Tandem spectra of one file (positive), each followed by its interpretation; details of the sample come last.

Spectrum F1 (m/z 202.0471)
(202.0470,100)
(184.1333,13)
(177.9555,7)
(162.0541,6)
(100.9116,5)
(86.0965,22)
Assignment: The ion is C9H9NNaO3+. This ion alone may not settle the call. Retention time: 1.6 min.

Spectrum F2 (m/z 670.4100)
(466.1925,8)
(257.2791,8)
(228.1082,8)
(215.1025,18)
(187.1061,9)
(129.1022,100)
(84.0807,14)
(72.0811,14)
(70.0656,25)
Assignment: Small ions: 129.1022 C6H13N2O+, 84.0807 C5H10N+, 72.0811 C4H10N+, 70.0656 C4H8N+. Possible markers: 70.0656 (proline immonium). Retention time: 2.5 min.

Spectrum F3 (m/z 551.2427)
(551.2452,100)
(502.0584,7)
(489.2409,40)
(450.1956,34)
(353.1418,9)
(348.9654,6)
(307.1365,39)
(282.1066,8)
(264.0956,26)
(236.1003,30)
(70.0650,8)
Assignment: Ion C22H36N6NaO9+, likely [M+Na]+ of C22H36N6O9; structure open. This ion alone may not settle the call. Retention time: 0.8 min.
Annotated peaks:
70.0650 C4H8N+
236.1003 C9H15N3NaO3+
264.0956 C10H15N3NaO4+
282.1066 C10H17N3NaO5+
450.1956 C18H29N5NaO7+
551.2452 precursor

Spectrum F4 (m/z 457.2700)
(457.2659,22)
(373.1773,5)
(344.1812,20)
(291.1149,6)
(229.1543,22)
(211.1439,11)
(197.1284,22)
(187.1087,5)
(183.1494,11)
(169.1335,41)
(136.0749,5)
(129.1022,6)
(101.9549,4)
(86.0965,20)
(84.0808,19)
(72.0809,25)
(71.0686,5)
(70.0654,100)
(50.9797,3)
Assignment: Small ions: 169.1335 C9H17N2O+, 129.1022 C6H13N2O+, 86.0965 C5H12N+, 84.0808 C5H10N+, 72.0809 C4H10N+, 70.0654 C4H8N+. Possible markers: 86.0965 (leucine or isoleucine immonium), 84.0808 (lysine or pipecolate immonium), 70.0654 (proline immonium). Formula candidates: C26H37N2O5+ 0.29. Retention time: 2.1 min.

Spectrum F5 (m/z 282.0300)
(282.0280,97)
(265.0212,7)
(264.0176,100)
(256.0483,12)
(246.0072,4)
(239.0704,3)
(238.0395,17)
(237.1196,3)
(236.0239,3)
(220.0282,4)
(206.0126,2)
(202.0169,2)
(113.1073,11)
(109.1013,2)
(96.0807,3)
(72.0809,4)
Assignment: Likely metal adduct ion. Retention time: 1.8 min.

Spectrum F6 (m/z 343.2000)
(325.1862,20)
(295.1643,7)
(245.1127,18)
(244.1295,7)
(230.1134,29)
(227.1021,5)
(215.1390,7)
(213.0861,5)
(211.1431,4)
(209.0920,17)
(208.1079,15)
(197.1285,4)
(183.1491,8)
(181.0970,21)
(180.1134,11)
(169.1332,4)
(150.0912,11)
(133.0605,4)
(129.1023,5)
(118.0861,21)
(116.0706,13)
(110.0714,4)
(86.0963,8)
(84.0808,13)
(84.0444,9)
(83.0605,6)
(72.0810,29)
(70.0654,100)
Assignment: Formula candidates: C20H27N2O3+ 0.53. Top candidate: [M+H]+ of C20H26N2O3. If C20H27N2O3+: fragments: 215.1390 C10H19N2O3+, 211.1431 C11H19N2O2+, 209.0920 C10H13N2O3+, 197.1285 C10H17N2O2+, 183.1491 C10H19N2O+, 181.0970 C9H13N2O2+, 169.1332 C9H17N2O+, 150.0912 C9H12NO+, 133.0605 C4H9N2O3+, 129.1023 C6H13N2O+, 118.0861 C5H12NO2+, 116.0706 C5H10NO2+, 86.0963 C5H12N+, 84.0808 C5H10N+, 84.0444 C4H6NO+, 83.0605 C4H7N2+, 72.0810 C4H10N+, 70.0654 C4H8N+. Retention time: 0.5 min.

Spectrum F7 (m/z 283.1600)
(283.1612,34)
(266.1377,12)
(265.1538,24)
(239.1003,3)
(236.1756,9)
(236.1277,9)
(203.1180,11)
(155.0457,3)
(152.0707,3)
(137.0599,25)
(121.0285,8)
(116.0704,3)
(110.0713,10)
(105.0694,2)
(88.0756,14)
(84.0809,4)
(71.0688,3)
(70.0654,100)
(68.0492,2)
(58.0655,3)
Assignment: Small ions: 110.0713 C5H8N3+, 88.0756 C4H10NO+, 70.0654 C4H8N+. Possible markers: 70.0654 (proline immonium). Retention time: 0.8 min.

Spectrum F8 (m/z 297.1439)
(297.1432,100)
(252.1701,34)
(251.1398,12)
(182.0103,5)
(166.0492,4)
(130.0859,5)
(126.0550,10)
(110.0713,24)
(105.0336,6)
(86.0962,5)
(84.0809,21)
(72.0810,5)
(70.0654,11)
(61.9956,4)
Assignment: Ion formula probably C14H21N2O5+. The call may need more than this one scan. Retention time: 1.6 min.
Annotated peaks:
70.0654 C4H8N+
72.0810 C4H10N+
84.0809 C5H10N+
86.0962 C5H12N+
105.0336 C7H5O+
126.0550 C6H8NO2+
130.0859 C6H12NO2+
166.0492 C8H8NO3+
251.1398 C13H19N2O3+ (CH2O2 lost)
297.1432 precursor

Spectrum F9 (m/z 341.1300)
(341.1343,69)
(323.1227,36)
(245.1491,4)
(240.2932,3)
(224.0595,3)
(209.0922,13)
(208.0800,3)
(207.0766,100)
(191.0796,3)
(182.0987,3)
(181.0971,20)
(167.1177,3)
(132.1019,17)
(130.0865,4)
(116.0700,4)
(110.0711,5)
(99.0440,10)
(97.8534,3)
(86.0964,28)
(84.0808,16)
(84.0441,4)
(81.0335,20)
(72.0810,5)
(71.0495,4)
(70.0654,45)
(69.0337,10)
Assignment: Small ions: 132.1019 C6H14NO2+, 110.0711 C5H8N3+, 99.0440 C5H7O2+, 86.0964 C5H12N+, 84.0808 C5H10N+, 81.0335 C5H5O+, 70.0654 C4H8N+, 69.0337 C4H5O+. Possible markers: 86.0964 (leucine or isoleucine immonium), 84.0808 (lysine or pipecolate immonium), 70.0654 (proline immonium). Retention time: 0.8 min.

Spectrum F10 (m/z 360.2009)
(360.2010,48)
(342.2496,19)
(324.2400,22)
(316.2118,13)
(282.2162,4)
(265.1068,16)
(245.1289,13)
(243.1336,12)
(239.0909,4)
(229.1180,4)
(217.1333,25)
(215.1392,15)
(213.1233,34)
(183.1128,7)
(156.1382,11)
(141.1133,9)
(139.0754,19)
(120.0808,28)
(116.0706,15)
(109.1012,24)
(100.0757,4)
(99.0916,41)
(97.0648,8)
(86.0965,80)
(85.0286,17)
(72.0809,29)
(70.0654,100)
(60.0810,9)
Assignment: Mass differences fit CO2 to 316.2118. Small ions: 156.1382 C9H18NO+, 141.1133 C6H13N4+, 139.0754 C8H11O2+, 120.0808 C8H10N+, 116.0706 C5H10NO2+, 109.1012 C8H13+, 99.0916 C5H11N2+, 97.0648 C6H9O+, 86.0965 C5H12N+, 85.0286 C4H5O2+, 72.0809 C4H10N+, 70.0654 C4H8N+, 60.0810 C3H10N+. Possible markers: 120.0808 (phenylalanine immonium), 86.0965 (leucine or isoleucine immonium), 85.0286 (the acylcarnitine marker). Retention time: 2.3 min.

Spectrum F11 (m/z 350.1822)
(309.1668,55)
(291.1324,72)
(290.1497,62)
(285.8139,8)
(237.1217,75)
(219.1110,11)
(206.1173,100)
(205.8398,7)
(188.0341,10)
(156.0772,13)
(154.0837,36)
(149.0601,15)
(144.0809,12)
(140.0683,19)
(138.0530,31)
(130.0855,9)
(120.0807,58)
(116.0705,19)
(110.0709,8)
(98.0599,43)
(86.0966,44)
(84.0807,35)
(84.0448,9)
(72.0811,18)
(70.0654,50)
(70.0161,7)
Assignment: Small ions: 144.0809 C10H10N+, 120.0807 C8H10N+, 116.0705 C5H10NO2+, 110.0709 C5H8N3+, 98.0599 C5H8NO+, 86.0966 C5H12N+, 84.0807 C5H10N+, 84.0448 C4H6NO+, 72.0811 C4H10N+, 70.0654 C4H8N+. Possible markers: 120.0807 (phenylalanine immonium), 86.0966 (leucine or isoleucine immonium), 84.0807 (lysine or pipecolate immonium). Formula candidates: C16H24N5O4+ 0.18. Retention time: 2.3 min.

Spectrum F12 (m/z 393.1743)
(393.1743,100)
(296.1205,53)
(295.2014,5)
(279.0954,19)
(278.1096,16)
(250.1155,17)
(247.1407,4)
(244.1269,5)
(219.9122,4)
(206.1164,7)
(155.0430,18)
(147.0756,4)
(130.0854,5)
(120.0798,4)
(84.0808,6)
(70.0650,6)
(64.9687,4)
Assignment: Ion C16H26N4NaO6+, likely [M+Na]+ of C16H26N4O6; structure open. Retention time: 1.9 min.
Annotated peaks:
70.0650 C4H8N+
84.0808 C5H10N+
120.0798 C8H10N+
130.0854 C6H12NO2+
147.0756 C5H11N2O3+
155.0430 C4H8N2NaO3+
206.1164 C10H14N4O+•
244.1269 C8H19N3NaO4+
250.1155 C10H17N3NaO3+
279.0954 C11H16N2NaO5+
393.1743 precursor

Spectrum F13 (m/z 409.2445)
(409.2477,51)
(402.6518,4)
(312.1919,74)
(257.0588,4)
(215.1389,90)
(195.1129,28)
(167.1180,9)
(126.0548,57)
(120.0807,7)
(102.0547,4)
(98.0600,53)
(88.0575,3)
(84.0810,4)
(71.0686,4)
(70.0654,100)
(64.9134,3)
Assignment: Small ions: 167.1180 C9H15N2O+, 126.0548 C6H8NO2+, 120.0807 C8H10N+, 98.0600 C5H8NO+, 70.0654 C4H8N+. Possible markers: 70.0654 (proline immonium). Formula candidates: C20H33N4O5+ 0.25. Retention time: 1.4 min.

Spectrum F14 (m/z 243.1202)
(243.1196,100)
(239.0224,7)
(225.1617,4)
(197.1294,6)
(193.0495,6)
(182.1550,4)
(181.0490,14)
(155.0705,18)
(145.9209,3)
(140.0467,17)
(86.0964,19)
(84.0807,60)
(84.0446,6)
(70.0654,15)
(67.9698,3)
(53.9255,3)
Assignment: Small ions: 86.0964 C5H12N+, 84.0807 C5H10N+, 84.0446 C4H6NO+, 70.0654 C4H8N+. Possible markers: 86.0964 (leucine or isoleucine immonium), 84.0807 (lysine or pipecolate immonium), 70.0654 (proline immonium). Retention time: 1.2 min.

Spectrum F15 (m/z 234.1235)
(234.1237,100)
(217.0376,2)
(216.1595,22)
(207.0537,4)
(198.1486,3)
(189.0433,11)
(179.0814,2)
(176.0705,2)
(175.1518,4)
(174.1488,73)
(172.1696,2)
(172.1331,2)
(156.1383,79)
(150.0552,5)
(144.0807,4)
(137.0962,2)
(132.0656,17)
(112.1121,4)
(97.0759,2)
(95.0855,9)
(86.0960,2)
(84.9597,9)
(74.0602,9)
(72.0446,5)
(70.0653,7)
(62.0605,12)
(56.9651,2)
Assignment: The ion is C12H16N3O2+. This scan alone may not settle the call. Some main peaks are unassigned, so the spectrum may be mixed. Retention time: 2.0 min.

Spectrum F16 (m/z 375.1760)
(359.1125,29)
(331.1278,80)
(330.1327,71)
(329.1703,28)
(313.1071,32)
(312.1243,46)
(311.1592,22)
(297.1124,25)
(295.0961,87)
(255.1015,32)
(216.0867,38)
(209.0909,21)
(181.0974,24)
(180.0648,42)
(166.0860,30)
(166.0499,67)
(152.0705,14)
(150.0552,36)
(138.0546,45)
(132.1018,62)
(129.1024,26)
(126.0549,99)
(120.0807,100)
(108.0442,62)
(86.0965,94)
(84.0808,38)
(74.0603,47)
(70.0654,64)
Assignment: Ion formula probably C16H27N2O8+. Retention time: 2.4 min.
Annotated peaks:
70.0654 C4H8N+
74.0603 C3H8NO+
84.0808 C5H10N+
86.0965 C5H12N+
108.0442 C6H6NO+
120.0807 C8H10N+
126.0549 C6H8NO2+
129.1024 C6H13N2O+
132.1018 C6H14NO2+
138.0546 C7H8NO2+
150.0552 C8H8NO2+
152.0705 C8H10NO2+
166.0499 C8H8NO3+
166.0860 C9H12NO2+
180.0648 C9H10NO3+
181.0974 C9H13N2O2+
216.0867 C9H14NO5+
311.1592 C15H23N2O5+ (CH2O2 + H2O lost)
329.1703 C15H25N2O6+ (CH2O2 lost)
Chance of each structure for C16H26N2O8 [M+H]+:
CCOC(=O)C1OC1C(=O)NC(C(=O)NC(C(=O)O)C(C)CC)C(C)O 0.39
not listed 0.61

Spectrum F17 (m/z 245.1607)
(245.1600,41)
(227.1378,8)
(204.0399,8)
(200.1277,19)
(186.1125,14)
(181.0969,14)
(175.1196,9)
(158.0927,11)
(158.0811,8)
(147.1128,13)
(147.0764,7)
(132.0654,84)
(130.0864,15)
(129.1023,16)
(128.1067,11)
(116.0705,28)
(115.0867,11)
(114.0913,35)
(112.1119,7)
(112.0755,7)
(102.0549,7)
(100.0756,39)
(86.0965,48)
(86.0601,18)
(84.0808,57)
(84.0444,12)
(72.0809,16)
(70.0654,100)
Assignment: Ion C10H21N4O3+, likely [M+H]+ of C10H20N4O3; structure open. Retention time: 0.5 min.
Annotated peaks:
70.0654 C4H8N+
72.0809 C4H10N+
84.0444 C4H6NO+
84.0808 C5H10N+
86.0601 C4H8NO+
86.0965 C5H12N+
100.0756 C5H10NO+
102.0549 C4H8NO2+
112.0755 C6H10NO+
112.1119 C7H14N+
114.0913 C6H12NO+
115.0867 C5H11N2O+
116.0705 C5H10NO2+
128.1067 C7H14NO+
129.1023 C6H13N2O+
130.0864 C6H12NO2+
132.0654 C5H10NO3+
147.0764 C5H11N2O3+ (C5H10N2 lost)
147.1128 C6H15N2O2+ (C4H6N2O lost)
158.0811 C7H12NO3+ (C3H9N3 lost)
158.0927 C6H12N3O2+ (C4H9NO lost)
175.1196 C6H15N4O2+ (C4H6O lost)
181.0969 C9H13N2O2+ (CH8N2O lost)
186.1125 C9H16NO3+ (CH5N3 lost)
245.1600 precursor

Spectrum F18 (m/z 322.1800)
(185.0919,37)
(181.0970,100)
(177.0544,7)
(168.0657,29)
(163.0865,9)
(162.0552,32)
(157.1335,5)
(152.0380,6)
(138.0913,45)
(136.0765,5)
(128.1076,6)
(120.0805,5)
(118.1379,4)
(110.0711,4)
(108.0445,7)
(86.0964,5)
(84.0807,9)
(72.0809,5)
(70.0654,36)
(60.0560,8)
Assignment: Small ions: 138.0913 C8H12NO+, 128.1076 C7H14NO+, 108.0445 C6H6NO+, 84.0807 C5H10N+, 72.0809 C4H10N+, 70.0654 C4H8N+. Possible markers: 70.0654 (proline immonium). Retention time: 2.2 min.

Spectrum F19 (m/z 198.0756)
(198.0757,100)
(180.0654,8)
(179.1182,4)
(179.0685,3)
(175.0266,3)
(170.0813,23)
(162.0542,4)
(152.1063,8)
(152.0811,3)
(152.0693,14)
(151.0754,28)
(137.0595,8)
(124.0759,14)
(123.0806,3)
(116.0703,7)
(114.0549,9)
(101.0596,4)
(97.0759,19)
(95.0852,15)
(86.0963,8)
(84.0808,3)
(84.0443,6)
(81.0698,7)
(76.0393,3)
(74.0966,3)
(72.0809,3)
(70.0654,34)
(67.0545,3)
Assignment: [M+H-H2O]+ of C9H13NO5; best candidate, uncertain: Succinyl-L-proline, O=C(O)CCC(=O)N1CCCC1C(=O)O. Retention time: 0.7 min.
Annotated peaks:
67.0545 C5H7+
70.0654 C4H8N+
76.0393 C2H6NO2+
81.0698 C6H9+
84.0443 C4H6NO+
84.0808 C5H10N+
95.0852 C7H11+
101.0596 C5H9O2+ (C4H3NO2 lost)
114.0549 C5H8NO2+ (C4H4O2 lost)
116.0703 C5H10NO2+ (C4H2O2 lost)
123.0806 C8H11O+ (CHNO3 lost)
124.0759 C7H10NO+ (C2H2O3 lost)
137.0595 C8H9O2+ (CH3NO2 lost)
162.0542 C9H8NO2+ (2 H2O lost)
170.0813 C8H12NO3+ (CO lost)
180.0654 C9H10NO3+ (H2O lost)
198.0757 precursor
Chance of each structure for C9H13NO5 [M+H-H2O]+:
Succinyl-L-proline, O=C(O)CCC(=O)N1CCCC1C(=O)O 0.55
not listed 0.45

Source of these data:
Organism or sample type: Homo sapiens
MS platform: Q Exactive
Study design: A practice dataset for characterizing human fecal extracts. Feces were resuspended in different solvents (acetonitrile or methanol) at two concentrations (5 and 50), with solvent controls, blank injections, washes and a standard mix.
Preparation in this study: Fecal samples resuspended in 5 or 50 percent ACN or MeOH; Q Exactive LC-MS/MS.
This injection: material: feces; extract: 5% methanol
Title: Fecal characterization test dataset
